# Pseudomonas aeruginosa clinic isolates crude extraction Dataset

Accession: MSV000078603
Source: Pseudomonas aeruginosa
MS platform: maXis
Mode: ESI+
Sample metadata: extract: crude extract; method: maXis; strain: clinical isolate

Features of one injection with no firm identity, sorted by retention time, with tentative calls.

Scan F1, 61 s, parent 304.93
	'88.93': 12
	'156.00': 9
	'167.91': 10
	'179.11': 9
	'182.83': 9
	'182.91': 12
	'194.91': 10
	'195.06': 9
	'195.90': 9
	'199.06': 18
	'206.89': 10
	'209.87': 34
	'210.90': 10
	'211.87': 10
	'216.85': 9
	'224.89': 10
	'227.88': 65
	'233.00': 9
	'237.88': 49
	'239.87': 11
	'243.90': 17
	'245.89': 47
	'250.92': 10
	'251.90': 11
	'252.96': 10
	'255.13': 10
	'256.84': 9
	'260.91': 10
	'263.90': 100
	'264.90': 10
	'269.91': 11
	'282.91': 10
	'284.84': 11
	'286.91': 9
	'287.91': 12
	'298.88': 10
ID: Reads as inorganic or metal-containing ion. (p = 0.65)

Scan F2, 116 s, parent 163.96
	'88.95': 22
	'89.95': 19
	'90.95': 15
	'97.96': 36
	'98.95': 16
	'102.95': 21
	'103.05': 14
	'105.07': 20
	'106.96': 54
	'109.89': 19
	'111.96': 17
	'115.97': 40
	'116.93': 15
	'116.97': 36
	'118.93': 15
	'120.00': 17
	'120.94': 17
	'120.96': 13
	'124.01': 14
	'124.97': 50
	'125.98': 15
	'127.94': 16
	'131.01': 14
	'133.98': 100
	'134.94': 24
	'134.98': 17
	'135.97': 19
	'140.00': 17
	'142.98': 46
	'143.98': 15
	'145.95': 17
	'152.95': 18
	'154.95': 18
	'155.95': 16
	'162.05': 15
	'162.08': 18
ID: Reads as inorganic or metal-containing ion. (p = 0.65)

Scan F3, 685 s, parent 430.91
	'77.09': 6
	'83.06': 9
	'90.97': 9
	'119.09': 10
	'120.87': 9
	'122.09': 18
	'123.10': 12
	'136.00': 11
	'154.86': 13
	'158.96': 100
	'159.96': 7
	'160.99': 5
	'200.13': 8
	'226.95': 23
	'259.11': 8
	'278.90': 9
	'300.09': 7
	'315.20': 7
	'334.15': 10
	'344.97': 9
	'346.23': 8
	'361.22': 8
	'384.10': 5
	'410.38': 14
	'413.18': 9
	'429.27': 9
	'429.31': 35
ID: Reads as inorganic or metal-containing ion. A better scan would help confirm this. (p = 0.68)
